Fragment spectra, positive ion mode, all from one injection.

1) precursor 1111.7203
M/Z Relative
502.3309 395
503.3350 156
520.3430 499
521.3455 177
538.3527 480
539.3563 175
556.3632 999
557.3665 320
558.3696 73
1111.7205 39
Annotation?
The ion is C66H99N2O12+. Some main peaks are unassigned, so the spectrum may be mixed. RT 5.8 min.

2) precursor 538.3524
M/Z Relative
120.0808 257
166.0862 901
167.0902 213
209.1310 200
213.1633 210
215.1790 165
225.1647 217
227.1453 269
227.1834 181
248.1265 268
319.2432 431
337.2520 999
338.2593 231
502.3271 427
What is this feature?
Fragment formulas: 337.2520 C24H33O+, 319.2432 C24H31+, 166.0862 C9H12NO2+, 120.0808 C8H10N+. The ion is C33H48NO5+. Confidence 1.00. RT 5.8 min.
Possible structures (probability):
  Phe-CA, CC(CCC(=O)NC(Cc1ccccc1)C(=O)O)C1CCC2C3C(O)CC4CC(O)CCC4(C)C3CC(O)C12C as [M+H-H2O]+ 0.30
  7-oxophenylalaninolithocholic acid, CC(CCC(=O)NC(Cc1ccccc1)C(=O)O)C1CCC2C3C(=O)CC4CC(O)CCC4(C)C3CCC12C as [M+H]+ 0.07
  CC(CCC(=O)NC(Cc1ccccc1)C(=O)O)C1CCC2=C3CCC4CC(O)CCC4(C)C3CC(O)C21C as [M+H]+ (in silico) 0.04
  not listed 0.59

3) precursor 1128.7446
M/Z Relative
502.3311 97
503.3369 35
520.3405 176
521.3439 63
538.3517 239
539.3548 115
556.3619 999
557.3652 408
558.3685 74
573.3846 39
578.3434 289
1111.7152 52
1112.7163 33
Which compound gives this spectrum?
The ion is C66H102N3O12+. Another ion of the same compound would help confirm this. Some main peaks are unassigned, so the spectrum may be mixed. RT 5.8 min.

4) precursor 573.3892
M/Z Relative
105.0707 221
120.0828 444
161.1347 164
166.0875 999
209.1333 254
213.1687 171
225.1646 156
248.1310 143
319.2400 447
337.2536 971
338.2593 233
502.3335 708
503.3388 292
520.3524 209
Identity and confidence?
Peaks explained: 502.3335 C33H44NO3+, 337.2536 C24H33O+, 166.0875 C9H12NO2+. Tentatively Phe-CA, CC(CCC(=O)NC(Cc1ccccc1)C(=O)O)C1CCC2C3C(O)CC4CC(O)CCC4(C)C3CC(O)C12C (C33H49NO6, [M+NH4]+). Class: Steroids and steroid derivatives. Confidence 0.54. RT 5.8 min.
Possible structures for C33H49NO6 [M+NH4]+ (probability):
  Phe-CA, CC(CCC(=O)NC(Cc1ccccc1)C(=O)O)C1CCC2C3C(O)CC4CC(O)CCC4(C)C3CC(O)C12C 0.54
  not listed 0.46

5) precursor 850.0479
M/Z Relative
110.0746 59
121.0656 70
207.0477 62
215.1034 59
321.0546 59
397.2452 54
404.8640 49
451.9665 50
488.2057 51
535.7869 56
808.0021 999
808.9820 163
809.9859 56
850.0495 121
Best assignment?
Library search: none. Formula: undetermined. Neutral losses: C3H6 to 808.0021. By mass alone: 121.0656 C8H9O+. RT 5.9 min.

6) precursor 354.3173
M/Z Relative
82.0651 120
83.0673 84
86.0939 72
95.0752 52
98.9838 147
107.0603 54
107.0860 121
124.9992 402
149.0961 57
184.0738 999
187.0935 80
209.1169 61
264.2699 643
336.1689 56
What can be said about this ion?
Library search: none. Formula: undetermined. By mass alone: 107.0860 C8H11+, 107.0603 C6H7N2+, 82.0651 C5H8N+. RT 8.9 min.

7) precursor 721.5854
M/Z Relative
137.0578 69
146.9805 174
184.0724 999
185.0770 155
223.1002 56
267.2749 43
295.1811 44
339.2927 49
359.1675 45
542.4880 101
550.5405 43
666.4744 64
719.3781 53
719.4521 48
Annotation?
Ion formula probably C39H82N2O7P+. Confidence 0.52. RT 9.2 min.

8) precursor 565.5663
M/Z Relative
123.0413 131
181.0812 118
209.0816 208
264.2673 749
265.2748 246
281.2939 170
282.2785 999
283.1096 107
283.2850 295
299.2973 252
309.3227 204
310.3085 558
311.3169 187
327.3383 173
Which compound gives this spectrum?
Ion formula probably C36H73N2O2+. The call may need more than this one scan. RT 10.8 min.

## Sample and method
MS platform: maXis
Preparation in this study: Synthetic standards diluted 1 in 50 and analysed by LC-MS/MS on a Bruker maXis instrument.
Material: cholic acid conjugated with phenylalanine
Run type: standard
Method: Bruker maXis, 1 in 50 dilution
Project: Amino Acid Conjugate Bile Acids
Tags: bile acid
Accession: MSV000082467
